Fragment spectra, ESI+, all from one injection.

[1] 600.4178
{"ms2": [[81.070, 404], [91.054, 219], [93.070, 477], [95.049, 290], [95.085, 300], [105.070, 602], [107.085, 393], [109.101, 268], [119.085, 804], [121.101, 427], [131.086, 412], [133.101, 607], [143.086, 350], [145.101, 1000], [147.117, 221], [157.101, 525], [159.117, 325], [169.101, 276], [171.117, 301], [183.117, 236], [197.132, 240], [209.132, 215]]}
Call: Fragments with one fitting formula: 171.117 C13H15+, 169.101 C13H13+, 159.117 C12H15+, 157.101 C12H13+, 147.117 C11H15+, 145.101 C11H13+, 143.086 C11H11+, 133.101 C10H13+, 131.086 C10H11+, 121.101 C9H13+, 119.085 C9H11+, 109.101 C8H13+, 107.085 C8H11+, 105.070 C8H9+, 95.085 C7H11+, 93.070 C7H9+, 91.054 C7H7+, 81.070 C6H9+. Ranked ion formulas (unconfirmed): C36H59NO4P+ (100% of fragment height). RT = 346 s

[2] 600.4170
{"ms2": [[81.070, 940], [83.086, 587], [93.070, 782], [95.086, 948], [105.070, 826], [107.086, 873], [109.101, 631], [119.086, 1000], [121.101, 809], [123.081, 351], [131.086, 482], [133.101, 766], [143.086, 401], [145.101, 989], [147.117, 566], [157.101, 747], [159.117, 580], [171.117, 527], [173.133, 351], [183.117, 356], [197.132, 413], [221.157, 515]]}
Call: Fragments with one fitting formula: 173.133 C13H17+, 171.117 C13H15+, 159.117 C12H15+, 157.101 C12H13+, 147.117 C11H15+, 145.101 C11H13+, 143.086 C11H11+, 133.101 C10H13+, 131.086 C10H11+, 121.101 C9H13+, 119.086 C9H11+, 109.101 C8H13+, 107.086 C8H11+, 105.070 C8H9+, 95.086 C7H11+, 93.070 C7H9+, 83.086 C6H11+, 81.070 C6H9+. RT = 340 s

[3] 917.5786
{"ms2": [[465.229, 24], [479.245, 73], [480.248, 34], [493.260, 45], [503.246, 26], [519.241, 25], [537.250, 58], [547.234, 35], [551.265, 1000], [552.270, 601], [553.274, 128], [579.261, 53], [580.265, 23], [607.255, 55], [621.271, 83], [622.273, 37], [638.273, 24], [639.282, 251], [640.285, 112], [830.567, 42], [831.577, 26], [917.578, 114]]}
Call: Tentative composition C56H77N4O7+. Confidence 0.68. RT = 346 s.
Peaks:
  917.578 = C56H77N4O7+ precursor
  639.282 = C36H39N4O7+
  621.271 = C36H37N4O6+
  607.255 = C35H35N4O6+
  579.261 = C34H35N4O5+
  552.270 = C30H38N3O7+
  551.265 = C33H35N4O4+
  537.250 = C32H33N4O4+
Structure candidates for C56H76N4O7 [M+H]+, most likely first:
  C=Cc1c(C)c2cc3nc(c4c5nc(cc6[nH]c(cc1[nH]2)c(C)c6CC)C(C)=C5C(=O)OC4(OC)C(=O)OC)C(CCC(=O)OCC=C(C)CCCC(C)CCCC(C)CCCC(C)C)C3C (0.17)
  C=Cc1c2[nH]c(c1C)C=C1N=C(C(=C(O)C(=O)OC)C3=NC(=CC4=NC(=C2)C(C)=C4CC)C(C)=C3C(=O)OC)C(CCC(=O)OCC=C(C)CCCC(C)CCCC(C)CCCC(C)C)C1C (0.06)
  something else (0.77)

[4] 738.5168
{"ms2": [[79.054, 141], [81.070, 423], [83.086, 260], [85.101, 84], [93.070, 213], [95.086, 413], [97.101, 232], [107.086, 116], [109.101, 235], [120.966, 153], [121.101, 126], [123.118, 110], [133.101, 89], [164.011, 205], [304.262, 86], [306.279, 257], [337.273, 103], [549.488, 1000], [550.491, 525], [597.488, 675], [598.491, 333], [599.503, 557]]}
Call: Fragments with one fitting formula: 133.101 C10H13+, 121.101 C9H13+, 109.101 C8H13+, 107.086 C8H11+, 97.101 C7H13+, 95.086 C7H11+, 93.070 C7H9+, 85.101 C6H13+, 83.086 C6H11+, 81.070 C6H9+, 79.054 C6H7+. RT = 342 s

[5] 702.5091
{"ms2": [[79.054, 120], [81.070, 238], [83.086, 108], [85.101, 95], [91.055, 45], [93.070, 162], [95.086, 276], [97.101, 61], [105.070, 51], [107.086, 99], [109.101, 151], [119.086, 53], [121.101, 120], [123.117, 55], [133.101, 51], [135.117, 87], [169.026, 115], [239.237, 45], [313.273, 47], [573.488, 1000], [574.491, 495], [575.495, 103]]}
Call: Tentative composition C38H73NO8P+. Confidence 0.68. RT = 342 s.
Peaks:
  573.488 = C37H65O4+ (CH8NO4P lost)
  313.273 = C19H37O3+
  239.237 = C16H31O+
  169.026 = C4H10O5P+
  135.117 = C10H15+
  133.101 = C10H13+
  123.117 = C9H15+
  121.101 = C9H13+
  119.086 = C9H11+
  109.101 = C8H13+
  107.086 = C8H11+
  105.070 = C8H9+
  97.101 = C7H13+
  95.086 = C7H11+
  93.070 = C7H9+
  91.055 = C7H7+
  85.101 = C6H13+
  83.086 = C6H11+
  81.070 = C6H9+
  79.054 = C6H7+

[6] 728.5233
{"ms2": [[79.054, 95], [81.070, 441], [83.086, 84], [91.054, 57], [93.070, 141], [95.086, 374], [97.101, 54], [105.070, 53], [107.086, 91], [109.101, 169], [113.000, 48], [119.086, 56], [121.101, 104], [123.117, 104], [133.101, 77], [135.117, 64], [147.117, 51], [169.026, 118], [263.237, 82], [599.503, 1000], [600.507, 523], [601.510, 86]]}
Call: Likely CCCCCC=CCC=CCCCCCCCC(=O)OCC(COP(=O)(O)OC)OC(=O)CCCCCCCC=CCC=CCCCCC or a close isomer (C40H71O8P, [M+NH4]+). Confidence 0.72. RT = 338 s.
Peaks:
  599.503 = C39H67O4+ (CH8NO4P lost)
  263.237 = C18H31O+
  169.026 = C4H10O5P+
  147.117 = C11H15+
  135.117 = C10H15+
  133.101 = C10H13+
  123.117 = C9H15+
  121.101 = C9H13+
  119.086 = C9H11+
  113.000 = CH6O4P+
  109.101 = C8H13+
  107.086 = C8H11+
  105.070 = C8H9+
  97.101 = C7H13+
  95.086 = C7H11+
  93.070 = C7H9+
  91.054 = C7H7+
  83.086 = C6H11+
  81.070 = C6H9+
  79.054 = C6H7+
Structure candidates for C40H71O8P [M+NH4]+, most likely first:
  CCCCCC=CCC=CCCCCCCCC(=O)OCC(COP(=O)(O)OC)OC(=O)CCCCCCCC=CCC=CCCCCC (0.72)
  CCC=CCC=CCC=CCCCCCCCCCC(=O)OC(COC(=O)CCCCCCCC=CCCCCCC)COP(=O)(O)OC (0.03)
  something else (0.25)

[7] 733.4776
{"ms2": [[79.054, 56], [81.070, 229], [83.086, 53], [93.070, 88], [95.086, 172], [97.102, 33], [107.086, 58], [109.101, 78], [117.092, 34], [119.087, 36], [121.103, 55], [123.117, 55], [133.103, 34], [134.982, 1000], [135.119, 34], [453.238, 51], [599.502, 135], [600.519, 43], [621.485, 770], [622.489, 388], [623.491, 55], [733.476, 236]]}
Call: [M+Na]+ of C40H71O8P; a weak lead is CCCCCC=CCC=CCCCCCCCC(=O)OCC(COP(=O)(O)OC)OC(=O)CCCCCCCC=CCC=CCCCCC or something close to it. Confidence 0.61. RT = 343 s.
Peaks:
  733.476 = C40H71NaO8P+ precursor
  134.982 = CH5NaO4P+
  123.117 = C9H15+
  109.101 = C8H13+
  107.086 = C8H11+
  95.086 = C7H11+
  93.070 = C7H9+
  83.086 = C6H11+
  81.070 = C6H9+
  79.054 = C6H7+
Structure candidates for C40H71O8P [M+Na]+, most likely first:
  CCCCCC=CCC=CCCCCCCCC(=O)OCC(COP(=O)(O)OC)OC(=O)CCCCCCCC=CCC=CCCCCC (0.61)
  CCC=CCC=CCC=CCCCCCCCCCC(=O)OC(COC(=O)CCCCCCCC=CCCCCCC)COP(=O)(O)OC (0.04)
  something else (0.35)

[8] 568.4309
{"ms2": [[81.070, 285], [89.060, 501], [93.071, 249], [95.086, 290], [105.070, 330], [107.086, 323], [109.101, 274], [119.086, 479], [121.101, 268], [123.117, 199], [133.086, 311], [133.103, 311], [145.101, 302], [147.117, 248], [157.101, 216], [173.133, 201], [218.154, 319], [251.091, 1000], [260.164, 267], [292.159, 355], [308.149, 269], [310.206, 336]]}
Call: Fragments with one fitting formula: 173.133 C13H17+, 157.101 C12H13+, 147.117 C11H15+, 145.101 C11H13+, 123.117 C9H15+, 121.101 C9H13+, 119.086 C9H11+, 109.101 C8H13+, 107.086 C8H11+, 105.070 C8H9+, 95.086 C7H11+, 93.071 C7H9+, 89.060 C4H9O2+, 81.070 C6H9+. RT = 348 s

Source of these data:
Organism: Zea mays
Mass spectrometer: Q-Exactive
Preparation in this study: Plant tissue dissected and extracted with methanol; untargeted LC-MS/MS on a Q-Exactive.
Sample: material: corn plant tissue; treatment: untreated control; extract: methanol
Data set: Corn-Bacillus Interaction V
